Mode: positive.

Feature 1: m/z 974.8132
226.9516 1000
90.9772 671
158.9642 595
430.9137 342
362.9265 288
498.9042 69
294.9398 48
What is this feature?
Reads as salt cluster ion (C14H10O24F6Na13+). Estimated probability 0.88. Observed at 1.1 min.

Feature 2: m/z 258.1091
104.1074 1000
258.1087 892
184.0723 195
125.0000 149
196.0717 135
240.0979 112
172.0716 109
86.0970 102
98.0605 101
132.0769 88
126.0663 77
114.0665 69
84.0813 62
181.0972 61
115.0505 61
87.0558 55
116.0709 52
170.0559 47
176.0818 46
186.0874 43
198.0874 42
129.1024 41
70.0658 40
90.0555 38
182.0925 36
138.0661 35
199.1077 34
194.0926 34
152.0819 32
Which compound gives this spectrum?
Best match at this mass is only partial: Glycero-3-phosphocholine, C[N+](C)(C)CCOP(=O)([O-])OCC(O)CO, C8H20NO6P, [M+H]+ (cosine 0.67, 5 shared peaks). Formula candidates: C10H16N3O5+, score 0.65; C8H21NO6P+, score 0.11. If right, neutral C10H15N3O5, [M+H]+. Under C10H16N3O5+: fragments: 240.0979 C10H14N3O4+, 198.0874 C8H12N3O3+, 196.0717 C8H10N3O3+, 186.0874 C7H12N3O3+, 184.0723 C7H10N3O3+, 181.0972 C9H13N2O2+, 176.0818 C9H10N3O+, 172.0716 C6H10N3O3+, 170.0559 C6H8N3O3+, 132.0769 C4H10N3O2+, 129.1024 C6H13N2O+, 126.0663 C5H8N3O+, 116.0709 C5H10NO2+, 115.0505 C4H7N2O2+, 114.0665 C4H8N3O+, 98.0605 C5H8NO+, 87.0558 C3H7N2O+, 86.0970 C5H12N+, 84.0813 C5H10N+, 70.0658 C4H8N+. Precursor loses H2O to 240.0979. Observed at 1.3 min.

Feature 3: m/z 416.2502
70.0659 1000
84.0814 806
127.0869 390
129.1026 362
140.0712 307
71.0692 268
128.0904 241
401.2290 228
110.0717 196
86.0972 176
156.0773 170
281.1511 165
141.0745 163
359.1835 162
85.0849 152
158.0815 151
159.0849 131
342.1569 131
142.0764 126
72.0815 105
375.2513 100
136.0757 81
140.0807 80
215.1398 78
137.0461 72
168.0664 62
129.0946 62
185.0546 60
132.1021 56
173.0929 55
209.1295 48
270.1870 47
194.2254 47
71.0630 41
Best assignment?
Ion formula probably C18H34N5O6+. This ion alone may not settle the call. Estimated probability 0.61. Observed at 1.9 min.
Peak assignments: m/z 70.0659 C4H8N+; m/z 72.0815 C4H10N+; m/z 84.0814 C5H10N+; m/z 86.0972 C5H12N+; m/z 110.0717 C5H8N3+; m/z 127.0869 C6H11N2O+; m/z 129.1026 C6H13N2O+; m/z 132.1021 C6H14NO2+; m/z 136.0757 C8H10NO+; m/z 137.0461 C5H5N4O+; m/z 140.0712 C7H10NO2+; m/z 156.0773 C6H10N3O2+; m/z 158.0815 C7H12NO3+; m/z 168.0664 C8H10NO3+; m/z 173.0929 C7H13N2O3+; m/z 209.1295 C11H17N2O2+; m/z 215.1398 C10H19N2O3+; m/z 281.1511 C14H21N2O4+; m/z 401.2290 C17H31N5O6+•

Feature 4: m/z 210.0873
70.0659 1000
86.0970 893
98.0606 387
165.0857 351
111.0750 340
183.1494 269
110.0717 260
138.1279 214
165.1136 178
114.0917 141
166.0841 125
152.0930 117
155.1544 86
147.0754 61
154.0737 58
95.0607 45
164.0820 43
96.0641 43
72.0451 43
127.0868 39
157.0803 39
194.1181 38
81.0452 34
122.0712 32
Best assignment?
C9H12N3O3+; most likely C9H11N3O3 as [M+H]+. No structure assigned. Observed at 1.4 min.

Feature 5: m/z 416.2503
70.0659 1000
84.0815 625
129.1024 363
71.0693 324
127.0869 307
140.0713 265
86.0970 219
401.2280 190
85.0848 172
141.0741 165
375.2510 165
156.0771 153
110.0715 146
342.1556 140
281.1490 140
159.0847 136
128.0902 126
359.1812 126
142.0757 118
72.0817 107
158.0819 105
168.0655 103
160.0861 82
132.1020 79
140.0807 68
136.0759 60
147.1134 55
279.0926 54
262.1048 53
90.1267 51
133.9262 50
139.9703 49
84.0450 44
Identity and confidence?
Ion formula probably C18H34N5O6+. This ion alone may not settle the call. Estimated probability 0.71. Observed at 1.9 min.
Peak assignments: m/z 70.0659 C4H8N+; m/z 72.0817 C4H10N+; m/z 84.0450 C4H6NO+; m/z 84.0815 C5H10N+; m/z 86.0970 C5H12N+; m/z 110.0715 C5H8N3+; m/z 127.0869 C6H11N2O+; m/z 129.1024 C6H13N2O+; m/z 132.1020 C6H14NO2+; m/z 136.0759 C8H10NO+; m/z 140.0713 C7H10NO2+; m/z 147.1134 C6H15N2O2+; m/z 156.0771 C6H10N3O2+; m/z 158.0819 C7H12NO3+; m/z 168.0655 C8H10NO3+; m/z 262.1048 C9H16N3O6+; m/z 359.1812 C14H25N5O6+•; m/z 401.2280 C17H31N5O6+•

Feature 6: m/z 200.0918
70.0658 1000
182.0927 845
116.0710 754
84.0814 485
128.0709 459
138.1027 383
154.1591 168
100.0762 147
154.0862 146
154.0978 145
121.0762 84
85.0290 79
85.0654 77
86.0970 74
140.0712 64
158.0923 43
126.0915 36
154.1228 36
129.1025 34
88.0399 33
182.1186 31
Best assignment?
C9H14NO4+; most likely C9H13NO4 as [M+H]+. No structure assigned. Estimated probability 0.81. Observed at 2.0 min.
Peak assignments: m/z 70.0658 C4H8N+; m/z 84.0814 C5H10N+; m/z 85.0290 C4H5O2+; m/z 85.0654 C5H9O+; m/z 86.0970 C5H12N+; m/z 100.0762 C5H10NO+; m/z 116.0710 C5H10NO2+ (loss of C4H4O2); m/z 128.0709 C6H10NO2+ (loss of C3H4O2); m/z 140.0712 C7H10NO2+ (loss of C2H4O2); m/z 154.0862 C8H12NO2+ (loss of CH2O2)

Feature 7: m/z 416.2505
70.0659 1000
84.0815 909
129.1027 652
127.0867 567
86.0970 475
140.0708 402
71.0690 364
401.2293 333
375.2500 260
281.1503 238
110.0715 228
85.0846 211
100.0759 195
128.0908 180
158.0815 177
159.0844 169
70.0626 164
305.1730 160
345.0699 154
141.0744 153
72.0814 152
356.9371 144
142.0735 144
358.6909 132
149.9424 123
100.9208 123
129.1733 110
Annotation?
Ion formula probably C18H34N5O6+. The call may need more than this one scan. Estimated probability 0.56. Observed at 2.0 min.
Peak assignments: m/z 70.0659 C4H8N+; m/z 72.0814 C4H10N+; m/z 84.0815 C5H10N+; m/z 86.0970 C5H12N+; m/z 100.0759 C5H10NO+; m/z 110.0715 C5H8N3+; m/z 127.0867 C6H11N2O+; m/z 129.1027 C6H13N2O+; m/z 140.0708 C7H10NO2+; m/z 158.0815 C7H12NO3+; m/z 281.1503 C14H21N2O4+; m/z 305.1730 C16H23N3O3+•

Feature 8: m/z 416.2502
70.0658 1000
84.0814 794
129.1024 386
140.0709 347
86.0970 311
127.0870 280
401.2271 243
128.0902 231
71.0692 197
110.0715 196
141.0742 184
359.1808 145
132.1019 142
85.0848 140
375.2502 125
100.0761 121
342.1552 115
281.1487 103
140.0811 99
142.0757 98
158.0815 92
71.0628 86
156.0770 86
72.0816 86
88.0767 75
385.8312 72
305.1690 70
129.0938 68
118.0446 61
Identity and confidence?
Ion formula probably C18H34N5O6+. The call may need more than this one scan. Estimated probability 0.64. Observed at 2.0 min.
Peak assignments: m/z 70.0658 C4H8N+; m/z 72.0816 C4H10N+; m/z 84.0814 C5H10N+; m/z 86.0970 C5H12N+; m/z 88.0767 C4H10NO+; m/z 100.0761 C5H10NO+; m/z 110.0715 C5H8N3+; m/z 127.0870 C6H11N2O+; m/z 129.1024 C6H13N2O+; m/z 132.1019 C6H14NO2+; m/z 140.0709 C7H10NO2+; m/z 156.0770 C6H10N3O2+; m/z 158.0815 C7H12NO3+; m/z 281.1487 C12H19N5O3+•; m/z 342.1552 C14H22N4O6+•; m/z 359.1808 C14H25N5O6+•; m/z 401.2271 C17H31N5O6+•

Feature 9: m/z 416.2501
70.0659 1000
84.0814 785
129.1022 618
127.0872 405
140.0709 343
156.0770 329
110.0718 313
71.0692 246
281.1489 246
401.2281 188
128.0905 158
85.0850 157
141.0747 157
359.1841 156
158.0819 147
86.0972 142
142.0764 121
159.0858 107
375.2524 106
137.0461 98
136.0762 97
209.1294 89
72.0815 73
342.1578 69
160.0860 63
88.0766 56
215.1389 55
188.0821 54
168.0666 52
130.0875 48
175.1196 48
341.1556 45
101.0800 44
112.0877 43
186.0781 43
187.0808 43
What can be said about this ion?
Ion formula probably C18H34N5O6+. This ion alone may not settle the call. Estimated probability 0.64. Observed at 1.9 min.
Peak assignments: m/z 70.0659 C4H8N+; m/z 72.0815 C4H10N+; m/z 84.0814 C5H10N+; m/z 86.0972 C5H12N+; m/z 88.0766 C4H10NO+; m/z 110.0718 C5H8N3+; m/z 112.0877 C5H10N3+; m/z 127.0872 C6H11N2O+; m/z 129.1022 C6H13N2O+; m/z 130.0875 C6H12NO2+; m/z 136.0762 C8H10NO+; m/z 137.0461 C5H5N4O+; m/z 140.0709 C7H10NO2+; m/z 156.0770 C6H10N3O2+; m/z 158.0819 C7H12NO3+; m/z 168.0666 C8H10NO3+; m/z 175.1196 C6H15N4O2+; m/z 186.0781 C9H8N5+; m/z 188.0821 C10H10N3O+; m/z 209.1294 C11H17N2O2+; m/z 215.1389 C10H19N2O3+; m/z 281.1489 C12H19N5O3+•; m/z 401.2281 C17H31N5O6+•

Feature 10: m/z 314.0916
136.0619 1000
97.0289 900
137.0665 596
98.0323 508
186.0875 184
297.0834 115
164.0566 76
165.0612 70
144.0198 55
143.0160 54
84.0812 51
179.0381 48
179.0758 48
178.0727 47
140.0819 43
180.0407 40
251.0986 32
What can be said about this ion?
Likely 5'-Deoxy-5'-(methylsulfinyl)adenosine, C[S+]([O-])CC1OC(n2cnc3c(N)ncnc32)C(O)C1O or a close isomer (C11H15N5O4S, [M+H]+). Estimated probability 0.71. Observed at 2.1 min.
Possible structures for C11H15N5O4S [M+H]+ (probability): 5'-Deoxy-5'-(methylsulfinyl)adenosine, C[S+]([O-])CC1OC(n2cnc3c(N)ncnc32)C(O)C1O, p=36%; other, p=64%
Peak assignments: m/z 84.0812 C5H10N+; m/z 97.0289 C5H5O2+; m/z 136.0619 C5H6N5+; m/z 140.0819 C6H10N3O+; m/z 143.0160 C6H7O2S+; m/z 164.0566 C6H6N5O+; m/z 178.0727 C7H8N5O+; m/z 180.0407 C7H6N3O3+; m/z 186.0875 C7H12N3O3+

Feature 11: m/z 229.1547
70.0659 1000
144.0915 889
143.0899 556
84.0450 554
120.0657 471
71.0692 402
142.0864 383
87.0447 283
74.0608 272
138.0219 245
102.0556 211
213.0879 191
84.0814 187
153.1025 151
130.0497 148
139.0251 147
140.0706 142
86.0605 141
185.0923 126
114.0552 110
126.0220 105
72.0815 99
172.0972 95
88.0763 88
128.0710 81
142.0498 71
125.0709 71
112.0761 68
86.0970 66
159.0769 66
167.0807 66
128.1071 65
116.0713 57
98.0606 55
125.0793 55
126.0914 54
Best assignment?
C11H21N2O3+; most likely C11H20N2O3 as [M+H]+. No structure assigned. Estimated probability 0.76. Observed at 2.0 min.
Peak assignments: m/z 70.0659 C4H8N+; m/z 72.0815 C4H10N+; m/z 74.0608 C3H8NO+; m/z 84.0450 C4H6NO+; m/z 84.0814 C5H10N+; m/z 86.0605 C4H8NO+; m/z 86.0970 C5H12N+; m/z 87.0447 C4H7O2+; m/z 88.0763 C4H10NO+; m/z 98.0606 C5H8NO+; m/z 102.0556 C4H8NO2+; m/z 112.0761 C6H10NO+; m/z 114.0552 C5H8NO2+; m/z 116.0713 C5H10NO2+; m/z 120.0657 C4H10NO3+; m/z 125.0709 C6H9N2O+; m/z 126.0914 C7H12NO+; m/z 128.0710 C6H10NO2+; m/z 128.1071 C7H14NO+; m/z 130.0497 C5H8NO3+ (loss of C6H13N); m/z 140.0706 C7H10NO2+ (loss of C4H11NO); m/z 142.0498 C6H8NO3+ (loss of C5H13N); m/z 142.0864 C7H12NO2+ (loss of C4H9NO); m/z 153.1025 C8H13N2O+ (loss of C3H8O2); m/z 159.0769 C6H11N2O3+ (loss of C5H10); m/z 172.0972 C8H14NO3+ (loss of C3H7N); m/z 185.0923 C8H13N2O3+ (loss of C3H8)

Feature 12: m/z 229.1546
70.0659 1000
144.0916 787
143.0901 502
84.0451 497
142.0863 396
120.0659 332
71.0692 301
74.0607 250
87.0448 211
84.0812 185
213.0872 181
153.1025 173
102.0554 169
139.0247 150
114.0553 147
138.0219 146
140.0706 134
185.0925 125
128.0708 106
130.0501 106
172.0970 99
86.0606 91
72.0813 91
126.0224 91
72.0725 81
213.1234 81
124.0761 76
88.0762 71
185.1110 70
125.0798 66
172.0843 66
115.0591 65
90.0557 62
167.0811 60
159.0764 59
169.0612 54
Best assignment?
C11H21N2O3+; most likely C11H20N2O3 as [M+H]+. No structure assigned. Class: Carboxylic acids and derivatives. Estimated probability 0.76. Observed at 2.0 min.
Peak assignments: m/z 70.0659 C4H8N+; m/z 72.0813 C4H10N+; m/z 74.0607 C3H8NO+; m/z 84.0451 C4H6NO+; m/z 84.0812 C5H10N+; m/z 86.0606 C4H8NO+; m/z 87.0448 C4H7O2+; m/z 88.0762 C4H10NO+; m/z 90.0557 C3H8NO2+; m/z 102.0554 C4H8NO2+; m/z 114.0553 C5H8NO2+; m/z 120.0659 C4H10NO3+; m/z 124.0761 C7H10NO+; m/z 128.0708 C6H10NO2+; m/z 130.0501 C5H8NO3+ (loss of C6H13N); m/z 140.0706 C7H10NO2+ (loss of C4H11NO); m/z 142.0863 C7H12NO2+ (loss of C4H9NO); m/z 153.1025 C8H13N2O+ (loss of C3H8O2); m/z 159.0764 C6H11N2O3+ (loss of C5H10); m/z 167.0811 C8H11N2O2+ (loss of C3H10O); m/z 172.0970 C8H14NO3+ (loss of C3H7N); m/z 185.0925 C8H13N2O3+ (loss of C3H8); m/z 213.1234 C10H17N2O3+ (loss of CH4)

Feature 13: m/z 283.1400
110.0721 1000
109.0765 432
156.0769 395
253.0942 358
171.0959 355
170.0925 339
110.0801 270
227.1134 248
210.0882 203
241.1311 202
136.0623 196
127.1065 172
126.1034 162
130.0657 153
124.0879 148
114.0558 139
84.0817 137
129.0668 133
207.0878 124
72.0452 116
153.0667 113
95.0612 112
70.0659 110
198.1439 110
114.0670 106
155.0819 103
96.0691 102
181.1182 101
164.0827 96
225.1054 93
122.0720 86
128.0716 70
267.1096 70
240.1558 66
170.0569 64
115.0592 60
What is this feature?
Ion formula probably C12H19N4O4+. Estimated probability 0.64. Observed at 1.6 min.
Possible structures for C12H18N4O4 [M+H]+ (probability): CC(=O)NCCCC(=O)NC(Cc1cnc[nH]1)C(=O)O, p=11%; CC(=O)NCCC(=O)NC(Cc1cncn1C)C(=O)O (in silico), p=4%; CCC(=O)NCCC(=O)NC(Cc1cnc[nH]1)C(=O)O, p=3%; other, p=82%
Peak assignments: m/z 70.0659 C4H8N+; m/z 72.0452 C3H6NO+; m/z 84.0817 C5H10N+; m/z 95.0612 C5H7N2+; m/z 109.0765 C6H9N2+; m/z 110.0721 C5H8N3+; m/z 114.0558 C5H8NO2+; m/z 114.0670 C4H8N3O+; m/z 122.0720 C6H8N3+; m/z 124.0879 C6H10N3+; m/z 126.1034 C6H12N3+; m/z 128.0716 C6H10NO2+; m/z 129.0668 C5H9N2O2+; m/z 130.0657 C9H8N+; m/z 153.0667 C7H9N2O2+; m/z 155.0819 C7H11N2O2+; m/z 156.0769 C6H10N3O2+; m/z 164.0827 C8H10N3O+; m/z 170.0569 C6H8N3O3+; m/z 170.0925 C7H12N3O2+; m/z 207.0878 C9H11N4O2+ (loss of C3H8O2); m/z 210.0882 C9H12N3O3+ (loss of C3H7NO); m/z 227.1134 C9H15N4O3+ (loss of C3H4O); m/z 253.0942 C10H13N4O4+ (loss of C2H6); m/z 267.1096 C11H15N4O4+ (loss of CH4)

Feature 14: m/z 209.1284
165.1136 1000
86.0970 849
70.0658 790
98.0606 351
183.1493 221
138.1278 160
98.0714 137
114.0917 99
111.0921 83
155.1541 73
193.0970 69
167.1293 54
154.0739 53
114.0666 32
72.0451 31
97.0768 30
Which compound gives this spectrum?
Composition C11H17N2O2+; not identified further. Estimated probability 0.90. Observed at 1.9 min.
Peak assignments: m/z 70.0658 C4H8N+; m/z 86.0970 C5H12N+; m/z 98.0606 C5H8NO+; m/z 111.0921 C6H11N2+ (loss of C5H6O2); m/z 114.0917 C6H12NO+ (loss of C5H5NO); m/z 138.1278 C9H16N+ (loss of C2HNO2); m/z 193.0970 C10H13N2O2+ (loss of CH4)

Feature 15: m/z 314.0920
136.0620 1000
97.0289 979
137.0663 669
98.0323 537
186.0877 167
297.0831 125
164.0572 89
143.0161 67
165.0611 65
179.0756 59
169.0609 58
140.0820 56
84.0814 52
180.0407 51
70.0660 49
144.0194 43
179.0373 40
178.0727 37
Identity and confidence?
Likely 5'-Deoxy-5'-(methylsulfinyl)adenosine, C[S+]([O-])CC1OC(n2cnc3c(N)ncnc32)C(O)C1O or a close isomer (C11H15N5O4S, [M+H]+). Class: 5'-deoxyribonucleosides. Estimated probability 0.71. Observed at 2.1 min.
Possible structures for C11H15N5O4S [M+H]+ (probability): 5'-Deoxy-5'-(methylsulfinyl)adenosine, C[S+]([O-])CC1OC(n2cnc3c(N)ncnc32)C(O)C1O, p=36%; other, p=64%
Peak assignments: m/z 70.0660 C4H8N+; m/z 84.0814 C5H10N+; m/z 97.0289 C5H5O2+; m/z 136.0620 C5H6N5+; m/z 140.0820 C6H10N3O+; m/z 143.0161 C6H7O2S+; m/z 164.0572 C6H6N5O+; m/z 169.0609 C7H9N2O3+; m/z 179.0373 C6H11O4S+; m/z 180.0407 C7H6N3O3+; m/z 186.0877 C7H12N3O3+

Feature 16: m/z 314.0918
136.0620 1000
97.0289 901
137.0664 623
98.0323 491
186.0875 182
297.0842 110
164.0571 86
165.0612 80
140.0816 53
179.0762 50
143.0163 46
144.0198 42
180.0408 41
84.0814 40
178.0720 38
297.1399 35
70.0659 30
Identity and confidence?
Likely 5'-Deoxy-5'-(methylsulfinyl)adenosine, C[S+]([O-])CC1OC(n2cnc3c(N)ncnc32)C(O)C1O or a close isomer (C11H15N5O4S, [M+H]+). Class: 5'-deoxyribonucleosides. Estimated probability 0.71. Observed at 2.1 min.
Possible structures for C11H15N5O4S [M+H]+ (probability): 5'-Deoxy-5'-(methylsulfinyl)adenosine, C[S+]([O-])CC1OC(n2cnc3c(N)ncnc32)C(O)C1O, p=36%; other, p=64%
Peak assignments: m/z 97.0289 C5H5O2+; m/z 136.0620 C5H6N5+; m/z 140.0816 C6H10N3O+; m/z 143.0163 C6H7O2S+; m/z 164.0571 C6H6N5O+; m/z 180.0408 C7H6N3O3+; m/z 186.0875 C7H12N3O3+

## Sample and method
MS platform: Q Exactive
Extract: PBS
Run type: medium control
Medium: SY
Title: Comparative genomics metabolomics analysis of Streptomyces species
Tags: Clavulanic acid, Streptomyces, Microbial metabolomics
